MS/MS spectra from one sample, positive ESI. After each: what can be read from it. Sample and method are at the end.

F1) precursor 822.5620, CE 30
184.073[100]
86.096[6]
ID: Tentative composition C44H82NNaO9P+. Another ion of the same compound would help confirm this. Estimated probability 0.85. Elutes at 7.0 min.
Peak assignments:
- 86.096 C5H12N+

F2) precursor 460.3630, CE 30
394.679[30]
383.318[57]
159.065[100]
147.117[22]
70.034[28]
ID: Tentative composition C25H50NO6+. Elutes at 7.1 min.
Peak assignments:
- 147.117 C11H15+
- 159.065 C7H11O4+

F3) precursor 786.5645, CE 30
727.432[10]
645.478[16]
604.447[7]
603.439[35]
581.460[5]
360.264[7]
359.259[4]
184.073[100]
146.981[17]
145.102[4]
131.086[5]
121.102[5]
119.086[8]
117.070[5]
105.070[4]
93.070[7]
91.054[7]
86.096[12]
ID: Tentative composition C43H81NO9P+. The spectrum may be mixed. Elutes at 7.0 min.
Peak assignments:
- 86.096 C5H12N+
- 91.054 C7H7+
- 93.070 C7H9+
- 105.070 C8H9+
- 117.070 C9H9+
- 119.086 C9H11+
- 121.102 C9H13+
- 131.086 C10H11+
- 145.102 C11H13+
- 184.073 C5H15NO4P+
- 603.439 C33H64O7P+

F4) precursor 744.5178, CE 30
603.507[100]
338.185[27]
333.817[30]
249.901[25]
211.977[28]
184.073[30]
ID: Tentative composition C40H75NO9P+. Elutes at 7.1 min.

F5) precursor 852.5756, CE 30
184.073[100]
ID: C47H83NO10P+; most likely C47H83NO10P as [M]+. No structure assigned. Estimated probability 0.75. Elutes at 7.0 min.
Peak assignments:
- 184.073 C5H15NO4P+

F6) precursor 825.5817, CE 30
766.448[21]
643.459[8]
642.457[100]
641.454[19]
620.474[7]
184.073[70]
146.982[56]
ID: Tentative composition C46H83NO9P+. The selected precursor is its M+1 isotope peak. The spectrum may be mixed. Elutes at 7.0 min.

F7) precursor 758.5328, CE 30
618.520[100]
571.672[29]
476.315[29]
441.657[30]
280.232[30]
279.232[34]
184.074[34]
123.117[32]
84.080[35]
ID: C41H77NO9P+; most likely C41H76NO9P as [M+H]+. No structure assigned. This scan alone may not settle the call. Estimated probability 0.89. Elutes at 7.0 min.
Peak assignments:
- 84.080 C5H10N+
- 123.117 C9H15+
- 279.232 C18H31O2+
- 618.520 C35H73NO5P+

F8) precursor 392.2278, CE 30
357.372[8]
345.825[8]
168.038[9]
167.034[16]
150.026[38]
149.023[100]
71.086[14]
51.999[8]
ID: [M+NH4]+ of C18H30O8; a weak lead is CCC=CCC1C(CC(=O)O)CCC1OC1OC(CO)C(O)C(O)C1O or something close to it. This spectrum alone may not be enough to confirm it. Estimated probability 0.51. The spectrum may be mixed. Elutes at 7.0 min.
Possible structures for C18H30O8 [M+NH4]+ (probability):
- CCC=CCC1C(CC(=O)O)CCC1OC1OC(CO)C(O)C(O)C1O (0.27)
- CCC=CCC1CCC(OC2OC(CO)C(O)C(O)C2O)C1CC(=O)O (0.04)
- none of these (0.69)
Peak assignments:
- 71.086 C5H11+
- 149.023 C8H5O3+
- 167.034 C8H7O4+

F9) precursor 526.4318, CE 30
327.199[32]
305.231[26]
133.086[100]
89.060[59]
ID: C27H60NO8+; most likely C27H56O8 as [M+NH4]+. No structure assigned. Likely class: Organooxygen compounds. Estimated probability 0.72. Elutes at 7.0 min.

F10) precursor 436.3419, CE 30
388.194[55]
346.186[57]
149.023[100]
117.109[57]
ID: Tentative composition C26H46NO4+. Much of the strong signal is not assigned to this ion. The spectrum may be mixed. Elutes at 7.0 min.

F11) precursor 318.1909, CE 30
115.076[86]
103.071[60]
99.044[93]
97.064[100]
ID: Tentative composition C15H28NO6+. Estimated probability 0.72. Elutes at 7.0 min.
Peak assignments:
- 97.064 C6H9O+
- 99.044 C5H7O2+
- 115.076 C6H11O2+

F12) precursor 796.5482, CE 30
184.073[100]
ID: C44H79NO9P+; most likely C44H80NO10P as [M+H-H2O]+. No structure assigned. Estimated probability 0.75. The spectrum may be mixed. Elutes at 7.0 min.
Peak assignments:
- 184.073 C5H15NO4P+

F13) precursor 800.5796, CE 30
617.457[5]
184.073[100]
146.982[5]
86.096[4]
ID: C44H83NO9P+; most likely C44H82NO9P as [M+H]+. No structure assigned. Estimated probability 0.74. Elutes at 7.0 min.
Peak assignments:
- 86.096 C5H12N+
- 184.073 C5H15NO4P+

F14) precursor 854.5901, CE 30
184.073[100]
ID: Likely the lipid PS 41:4 (C47H84NO10P, [M+H]+). This scan alone may not settle the call. Estimated probability 0.77. Elutes at 7.0 min.
Peak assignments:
- 184.073 C5H15NO4P+

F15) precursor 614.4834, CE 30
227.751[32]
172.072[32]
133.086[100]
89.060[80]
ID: C31H68NO10+; most likely C31H64O10 as [M+NH4]+. No structure assigned. Estimated probability 0.72. Elutes at 7.1 min.
Possible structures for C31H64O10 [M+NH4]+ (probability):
- CCCCCCCCCCCCCOCCOCCOCCOCCOCCOCCOCCOCCOCCO (0.26)
- none of these (0.74)
Peak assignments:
- 89.060 C4H9O2+
- 133.086 C6H13O3+

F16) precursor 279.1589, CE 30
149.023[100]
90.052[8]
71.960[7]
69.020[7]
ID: Tentative composition C16H23O4+. Likely class: Benzene and substituted derivatives. Estimated probability 0.89. Elutes at 7.0 min.
Possible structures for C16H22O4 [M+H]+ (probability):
- Dibutyl phthalate, CCCCOC(=O)c1ccccc1C(=O)OCCCC (0.26)
- Octyl hydrogen phthalate, CCCCCCCCOC(=O)c1ccccc1C(=O)O (0.05)
- Diisobutyl phthalate, CC(C)COC(=O)c1ccccc1C(=O)OCC(C)C (0.05)
- none of these (0.64)
Peak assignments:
- 149.023 C8H5O3+

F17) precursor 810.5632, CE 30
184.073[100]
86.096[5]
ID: Tentative composition C45H81NO9P+. Elutes at 7.1 min.
Peak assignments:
- 86.096 C5H12N+
- 184.073 C5H15NO4P+

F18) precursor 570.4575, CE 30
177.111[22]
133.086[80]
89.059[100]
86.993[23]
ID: C29H64NO9+; most likely C29H60O9 as [M+NH4]+. No structure assigned. Likely class: Organooxygen compounds. Estimated probability 0.72. Elutes at 7.1 min.
Peak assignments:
- 89.059 C4H9O2+
- 133.086 C6H13O3+

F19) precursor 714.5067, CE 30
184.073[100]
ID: C39H73NO8P+; most likely C39H72NO8P as [M+H]+. No structure assigned. Likely class: Glycerophospholipids. Estimated probability 0.88. Elutes at 7.0 min.
Peak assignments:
- 184.073 C5H15NO4P+

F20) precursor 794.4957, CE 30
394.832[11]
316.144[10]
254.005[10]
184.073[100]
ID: Tentatively the lipid PS 37:6 (C43H72NO10P, [M+H]+). Estimated probability 0.62. Elutes at 7.1 min.
Peak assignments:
- 184.073 C5H15NO4P+
- 254.005 C6H9NO8P+
- 316.144 C15H25O5P+•

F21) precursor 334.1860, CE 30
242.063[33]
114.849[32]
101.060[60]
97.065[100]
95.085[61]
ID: Composition C15H28NO7+; not identified further. This scan alone may not settle the call. Estimated probability 0.90. Elutes at 7.0 min.
Peak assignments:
- 95.085 C7H11+
- 97.065 C6H9O+
- 101.060 C5H9O2+

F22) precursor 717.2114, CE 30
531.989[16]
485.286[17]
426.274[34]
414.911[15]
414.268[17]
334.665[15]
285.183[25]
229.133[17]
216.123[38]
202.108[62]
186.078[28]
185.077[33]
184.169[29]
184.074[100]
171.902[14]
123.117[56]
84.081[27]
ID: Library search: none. No formula scored well. By mass alone: 123.117 C9H15+, 84.081 C5H10N+. Elutes at 7.0 min.

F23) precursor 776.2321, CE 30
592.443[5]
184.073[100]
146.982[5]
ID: Likely siloxane background ion. This scan alone may not settle the call. Estimated probability 0.93. The spectrum may be mixed. Elutes at 7.0 min.

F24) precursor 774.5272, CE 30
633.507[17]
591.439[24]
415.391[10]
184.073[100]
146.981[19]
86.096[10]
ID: Tentative composition C41H77NO10P+. Estimated probability 0.56. The spectrum may be mixed. Elutes at 7.1 min.
Peak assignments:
- 86.096 C5H12N+
- 184.073 C5H15NO4P+
- 591.439 C39H59O4+
- 633.507 C39H69O6+

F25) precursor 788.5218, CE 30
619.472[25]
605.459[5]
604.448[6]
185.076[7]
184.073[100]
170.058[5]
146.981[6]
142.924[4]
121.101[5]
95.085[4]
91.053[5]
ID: Tentative composition C45H75NO8P+. Likely class: Glycerophospholipids. Estimated probability 0.89. Elutes at 7.0 min.
Peak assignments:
- 91.053 C7H7+
- 95.085 C7H11+
- 121.101 C9H13+
- 170.058 C4H13NO4P+
- 184.073 C5H15NO4P+
- 604.448 C36H63NO4P+
- 619.472 C41H63O4+

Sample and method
Species: Caenorhabditis elegans
Mass spectrometer: Thermo Orbitrap ID-X Tribrid
Material: whole worms (day 1 adults)
Method: positive mode lipidomics, C18
Genotype: wild type
Time: day 1 adult
Medium: NGM plates with OP50, 51 mM NaCl
Sample: sample source: C.Elegans tissue
Title: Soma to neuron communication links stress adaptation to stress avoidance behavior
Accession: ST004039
